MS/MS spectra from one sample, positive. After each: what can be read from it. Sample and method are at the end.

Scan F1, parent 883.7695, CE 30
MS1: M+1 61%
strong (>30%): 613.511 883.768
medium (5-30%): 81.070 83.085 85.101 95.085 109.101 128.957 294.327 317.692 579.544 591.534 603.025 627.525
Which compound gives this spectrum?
The ion is C55H104NaO6+. Class: Glycerolipids. This scan alone may not settle the call. RT = 26.8 min.
Annotated peaks: 81.070 = C6H9+; 83.085 = C6H11+; 85.101 = C6H13+; 95.085 = C7H11+; 109.101 = C8H13+; 591.534 = C38H71O4+; 883.768 = C55H104NaO6+ precursor

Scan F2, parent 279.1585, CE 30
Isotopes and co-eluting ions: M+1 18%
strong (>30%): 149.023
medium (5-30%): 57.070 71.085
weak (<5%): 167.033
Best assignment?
[M+H]+ of C16H22O4; best candidate, uncertain: MEHP, CCCCC(CC)COC(=O)c1ccccc1C(=O)O. RT = 26.7 min.
Annotated peaks: 57.070 = C4H9+; 71.085 = C5H11+; 149.023 = C8H5O3+ (C8H18O lost)
Possible structures for C16H22O4 [M+H]+ (probability): 0.66 MEHP, CCCCC(CC)COC(=O)c1ccccc1C(=O)O; 0.04 Octyl hydrogen phthalate, CCCCCCCCOC(=O)c1ccccc1C(=O)O; 0.30 none of these

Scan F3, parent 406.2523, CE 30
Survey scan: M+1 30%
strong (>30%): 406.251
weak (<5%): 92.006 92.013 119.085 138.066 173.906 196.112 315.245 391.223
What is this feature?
The ion is C30H32N+. This scan alone may not settle the call. RT = 26.7 min

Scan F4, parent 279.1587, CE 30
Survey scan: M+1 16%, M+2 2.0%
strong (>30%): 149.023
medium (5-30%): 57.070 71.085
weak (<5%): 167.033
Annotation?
[M+H]+ of C16H22O4; best candidate, uncertain: MEHP, CCCCC(CC)COC(=O)c1ccccc1C(=O)O. Class: Benzene and substituted derivatives. RT = 26.8 min.
Annotated peaks: 57.070 = C4H9+; 71.085 = C5H11+; 149.023 = C8H5O3+ (C8H18O lost); 167.033 = C8H7O4+ (C8H16 lost)
Possible structures for C16H22O4 [M+H]+ (probability): 0.67 MEHP, CCCCC(CC)COC(=O)c1ccccc1C(=O)O; 0.04 Octyl hydrogen phthalate, CCCCCCCCOC(=O)c1ccccc1C(=O)O; 0.29 none of these

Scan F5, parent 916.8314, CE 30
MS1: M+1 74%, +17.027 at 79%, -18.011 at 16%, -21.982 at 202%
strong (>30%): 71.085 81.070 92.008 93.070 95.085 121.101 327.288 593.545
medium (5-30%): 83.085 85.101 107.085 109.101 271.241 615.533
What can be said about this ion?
The ion is C58H110NO6+. Class: Glycerolipids. RT = 26.9 min.
Annotated peaks: 71.085 = C5H11+; 81.070 = C6H9+; 83.085 = C6H11+; 85.101 = C6H13+; 93.070 = C7H9+; 95.085 = C7H11+; 107.085 = C8H11+; 109.101 = C8H13+; 121.101 = C9H13+; 271.241 = C20H31+; 327.288 = C20H39O3+; 615.533 = C40H71O4+

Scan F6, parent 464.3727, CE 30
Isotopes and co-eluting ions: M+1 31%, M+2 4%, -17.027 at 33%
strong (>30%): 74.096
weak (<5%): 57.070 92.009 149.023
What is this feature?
Ion formula probably C28H50NO4+. RT = 26.7 min.
Annotated peaks: 74.096 = C4H12N+

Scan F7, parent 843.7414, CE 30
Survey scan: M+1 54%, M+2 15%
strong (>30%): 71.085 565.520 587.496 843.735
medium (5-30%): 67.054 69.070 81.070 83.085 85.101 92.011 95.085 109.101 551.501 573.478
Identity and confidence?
Ion formula probably C52H100NaO6+. Class: Glycerolipids. RT = 26.8 min.
Annotated peaks: 67.054 = C5H7+; 69.070 = C5H9+; 71.085 = C5H11+; 81.070 = C6H9+; 83.085 = C6H11+; 85.101 = C6H13+; 95.085 = C7H11+; 109.101 = C8H13+; 843.735 = C52H100NaO6+ precursor

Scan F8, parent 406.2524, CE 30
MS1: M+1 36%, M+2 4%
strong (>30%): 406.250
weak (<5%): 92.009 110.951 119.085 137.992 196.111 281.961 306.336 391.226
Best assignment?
The ion is C30H32N+. This scan alone may not settle the call. RT = 26.8 min

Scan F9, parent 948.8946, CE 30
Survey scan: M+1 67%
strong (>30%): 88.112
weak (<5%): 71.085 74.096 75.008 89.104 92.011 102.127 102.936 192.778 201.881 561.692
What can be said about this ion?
Ion formula probably C60H118NO6+. RT = 26.9 min

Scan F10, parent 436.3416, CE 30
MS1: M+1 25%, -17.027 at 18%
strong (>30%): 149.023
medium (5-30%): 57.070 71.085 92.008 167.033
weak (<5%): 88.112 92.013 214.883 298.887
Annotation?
Likely formula C26H42O4 ([M+NH4]+, ion C26H46NO4+). Class: Benzene and substituted derivatives. RT = 26.9 min.
Annotated peaks: 57.070 = C4H9+; 71.085 = C5H11+; 149.023 = C8H5O3+; 167.033 = C8H7O4+
Possible structures for C26H42O4 [M+NH4]+ (probability): 0.11 Dinonyl phthalate, CCCCCCCCCOC(=O)c1ccccc1C(=O)OCCCCCCCCC; 0.05 Octyl decyl phthalate, CCCCCCCCCCOC(=O)c1ccccc1C(=O)OCCCCCCCC; 0.04 1-O-heptyl 2-O-undecyl benzene-1,2-dicarboxylate, CCCCCCCCCCCOC(=O)c1ccccc1C(=O)OCCCCCCC; 0.03 bis(2-ethylheptyl) benzene-1,2-dicarboxylate, CCCCCC(CC)COC(=O)c1ccccc1C(=O)OCC(CC)CCCCC; 0.77 none of these

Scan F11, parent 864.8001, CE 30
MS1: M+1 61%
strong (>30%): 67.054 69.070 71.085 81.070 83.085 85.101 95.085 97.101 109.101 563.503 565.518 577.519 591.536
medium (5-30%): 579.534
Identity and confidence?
The ion is C54H106NO6+. Class: Glycerolipids. RT = 26.7 min.
Annotated peaks: 67.054 = C5H7+; 69.070 = C5H9+; 71.085 = C5H11+; 81.070 = C6H9+; 83.085 = C6H11+; 85.101 = C6H13+; 95.085 = C7H11+; 97.101 = C7H13+; 109.101 = C8H13+; 563.503 = C36H67O4+; 565.518 = C36H69O4+; 577.519 = C37H69O4+; 579.534 = C37H71O4+

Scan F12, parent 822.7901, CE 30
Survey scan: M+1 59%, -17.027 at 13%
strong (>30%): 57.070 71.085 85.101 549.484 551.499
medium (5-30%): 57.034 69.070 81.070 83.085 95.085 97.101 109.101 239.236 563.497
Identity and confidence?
Ion formula probably C52H104NO5+. RT = 26.9 min.
Annotated peaks: 57.034 = C3H5O+; 57.070 = C4H9+; 69.070 = C5H9+; 71.085 = C5H11+; 81.070 = C6H9+; 83.085 = C6H11+; 85.101 = C6H13+; 95.085 = C7H11+; 97.101 = C7H13+; 109.101 = C8H13+; 239.236 = C16H31O+

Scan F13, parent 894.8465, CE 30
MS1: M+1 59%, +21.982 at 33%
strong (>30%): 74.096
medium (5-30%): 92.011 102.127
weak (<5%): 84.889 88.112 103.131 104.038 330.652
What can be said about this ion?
Ion formula probably C56H112NO6+. RT = 26.8 min

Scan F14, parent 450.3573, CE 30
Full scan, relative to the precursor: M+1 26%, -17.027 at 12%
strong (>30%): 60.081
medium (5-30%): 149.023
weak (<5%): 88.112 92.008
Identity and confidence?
The ion is C27H48NO4+. This scan alone may not settle the call. RT = 26.9 min.
Annotated peaks: 60.081 = C3H10N+; 149.023 = C8H5O3+

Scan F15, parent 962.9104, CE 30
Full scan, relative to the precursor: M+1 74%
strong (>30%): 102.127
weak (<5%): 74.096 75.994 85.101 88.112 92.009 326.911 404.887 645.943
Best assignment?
Ion formula probably C61H120NO6+. RT = 26.8 min.
Annotated peaks: 85.101 = C6H13+

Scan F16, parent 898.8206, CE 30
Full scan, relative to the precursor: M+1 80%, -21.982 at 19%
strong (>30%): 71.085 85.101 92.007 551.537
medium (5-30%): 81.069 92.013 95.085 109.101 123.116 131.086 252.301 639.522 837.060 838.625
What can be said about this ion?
Ion formula probably C58H108NO5+. Another ion of the same compound would help confirm this. RT = 26.7 min.
Annotated peaks: 71.085 = C5H11+; 81.069 = C6H9+; 85.101 = C6H13+; 95.085 = C7H11+; 109.101 = C8H13+; 123.116 = C9H15+; 131.086 = C10H11+; 551.537 = C36H71O3+

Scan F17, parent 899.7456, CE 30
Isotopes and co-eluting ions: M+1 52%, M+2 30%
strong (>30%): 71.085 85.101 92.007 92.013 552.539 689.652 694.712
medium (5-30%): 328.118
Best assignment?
The ion is C55H104KO6+. Another ion of the same compound would help confirm this. RT = 26.9 min

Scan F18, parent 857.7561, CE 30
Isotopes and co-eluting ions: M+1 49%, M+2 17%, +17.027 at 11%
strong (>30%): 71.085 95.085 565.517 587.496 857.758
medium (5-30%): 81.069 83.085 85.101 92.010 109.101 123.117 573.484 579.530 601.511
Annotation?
Ion formula probably C53H102NaO6+. RT = 26.9 min.
Annotated peaks: 71.085 = C5H11+; 81.069 = C6H9+; 83.085 = C6H11+; 85.101 = C6H13+; 95.085 = C7H11+; 109.101 = C8H13+; 123.117 = C9H15+; 565.517 = C36H69O4+; 573.484 = C35H66NaO4+; 579.530 = C35H72NaO4+; 857.758 = C53H102NaO6+ precursor

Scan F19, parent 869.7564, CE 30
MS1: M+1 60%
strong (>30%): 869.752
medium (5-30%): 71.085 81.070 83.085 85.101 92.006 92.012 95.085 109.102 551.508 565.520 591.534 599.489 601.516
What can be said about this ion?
The ion is C54H102NaO6+. This scan alone may not settle the call. RT = 26.7 min

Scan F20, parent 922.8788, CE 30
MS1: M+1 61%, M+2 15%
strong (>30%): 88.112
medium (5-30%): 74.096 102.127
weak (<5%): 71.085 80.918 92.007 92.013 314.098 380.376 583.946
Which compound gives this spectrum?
Ion formula probably C58H116NO6+. RT = 26.9 min

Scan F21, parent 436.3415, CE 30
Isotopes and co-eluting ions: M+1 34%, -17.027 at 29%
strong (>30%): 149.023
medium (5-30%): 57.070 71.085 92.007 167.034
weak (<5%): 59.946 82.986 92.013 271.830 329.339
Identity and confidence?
Likely formula C26H42O4 ([M+NH4]+, ion C26H46NO4+). RT = 26.8 min.
Annotated peaks: 57.070 = C4H9+; 71.085 = C5H11+; 149.023 = C8H5O3+; 167.034 = C8H7O4+
Possible structures for C26H42O4 [M+NH4]+ (probability): 0.11 Dinonyl phthalate, CCCCCCCCCOC(=O)c1ccccc1C(=O)OCCCCCCCCC; 0.05 Octyl decyl phthalate, CCCCCCCCCCOC(=O)c1ccccc1C(=O)OCCCCCCCC; 0.04 1-O-heptyl 2-O-undecyl benzene-1,2-dicarboxylate, CCCCCCCCCCCOC(=O)c1ccccc1C(=O)OCCCCCCC; 0.03 bis(2-ethylheptyl) benzene-1,2-dicarboxylate, CCCCCC(CC)COC(=O)c1ccccc1C(=O)OCC(CC)CCCCC; 0.77 none of these

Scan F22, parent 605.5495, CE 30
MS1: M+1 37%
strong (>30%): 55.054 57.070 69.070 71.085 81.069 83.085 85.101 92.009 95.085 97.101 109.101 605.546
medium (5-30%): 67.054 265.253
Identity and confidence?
The ion is C39H73O4+. Class: Glycerolipids. RT = 26.8 min.
Annotated peaks: 55.054 = C4H7+; 57.070 = C4H9+; 67.054 = C5H7+; 69.070 = C5H9+; 71.085 = C5H11+; 81.069 = C6H9+; 83.085 = C6H11+; 85.101 = C6H13+; 95.085 = C7H11+; 97.101 = C7H13+; 109.101 = C8H13+; 265.253 = C18H33O+; 605.546 = C39H73O4+ precursor

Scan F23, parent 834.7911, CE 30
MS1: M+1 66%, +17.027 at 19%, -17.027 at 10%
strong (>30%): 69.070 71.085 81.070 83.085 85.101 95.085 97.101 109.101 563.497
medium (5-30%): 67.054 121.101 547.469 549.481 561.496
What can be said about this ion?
Ion formula probably C53H104NO5+. RT = 26.8 min.
Annotated peaks: 67.054 = C5H7+; 69.070 = C5H9+; 71.085 = C5H11+; 81.070 = C6H9+; 83.085 = C6H11+; 85.101 = C6H13+; 95.085 = C7H11+; 97.101 = C7H13+; 109.101 = C8H13+; 121.101 = C9H13+

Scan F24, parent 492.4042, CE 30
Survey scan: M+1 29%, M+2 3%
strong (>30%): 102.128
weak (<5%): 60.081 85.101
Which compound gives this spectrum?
Ion formula probably C30H54NO4+. RT = 26.9 min

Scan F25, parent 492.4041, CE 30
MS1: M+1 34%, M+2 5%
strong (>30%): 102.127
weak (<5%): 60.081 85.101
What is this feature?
Ion formula probably C30H54NO4+. RT = 26.8 min

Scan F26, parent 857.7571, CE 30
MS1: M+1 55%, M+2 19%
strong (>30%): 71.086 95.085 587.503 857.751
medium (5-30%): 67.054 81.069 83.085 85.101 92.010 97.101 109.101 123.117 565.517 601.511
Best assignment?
The ion is C53H102NaO6+. Class: Glycerolipids. This scan alone may not settle the call. RT = 26.8 min.
Annotated peaks: 67.054 = C5H7+; 71.086 = C5H11+; 81.069 = C6H9+; 83.085 = C6H11+; 85.101 = C6H13+; 95.085 = C7H11+; 97.101 = C7H13+; 109.101 = C8H13+; 123.117 = C9H15+; 857.751 = C53H102NaO6+ precursor

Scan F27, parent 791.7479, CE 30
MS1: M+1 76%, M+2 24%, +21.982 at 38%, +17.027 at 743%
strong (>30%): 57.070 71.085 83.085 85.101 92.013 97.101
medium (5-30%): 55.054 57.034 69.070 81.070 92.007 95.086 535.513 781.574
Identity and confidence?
Ion formula probably C51H99O5+. RT = 26.7 min.
Annotated peaks: 55.054 = C4H7+; 57.034 = C3H5O+; 57.070 = C4H9+; 69.070 = C5H9+; 71.085 = C5H11+; 81.070 = C6H9+; 83.085 = C6H11+; 85.101 = C6H13+; 95.086 = C7H11+; 97.101 = C7H13+

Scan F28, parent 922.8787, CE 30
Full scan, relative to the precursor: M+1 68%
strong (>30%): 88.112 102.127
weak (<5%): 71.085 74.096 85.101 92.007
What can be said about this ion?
Ion formula probably C58H116NO6+. RT = 26.8 min.
Annotated peaks: 85.101 = C6H13+

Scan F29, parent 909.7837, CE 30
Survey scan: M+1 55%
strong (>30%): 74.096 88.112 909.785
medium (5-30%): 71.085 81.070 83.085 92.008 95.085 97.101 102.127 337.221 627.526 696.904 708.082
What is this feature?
The ion is C57H106NaO6+. Another ion of the same compound would help confirm this. Some main peaks are unassigned, so the spectrum may be mixed. RT = 26.9 min

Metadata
Sample origin: Mus musculus
Mass spectrometer: Thermo Q Exactive Orbitrap
Time: 96 h
Strain: 3T3-L1
Genotype: wild type
Material: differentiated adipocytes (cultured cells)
Treatment: branched-chain fatty acid mix (iso-FA 16:0, iso-FA 17:0, anteiso-FA 17:0)
Dose: 100 uM
Data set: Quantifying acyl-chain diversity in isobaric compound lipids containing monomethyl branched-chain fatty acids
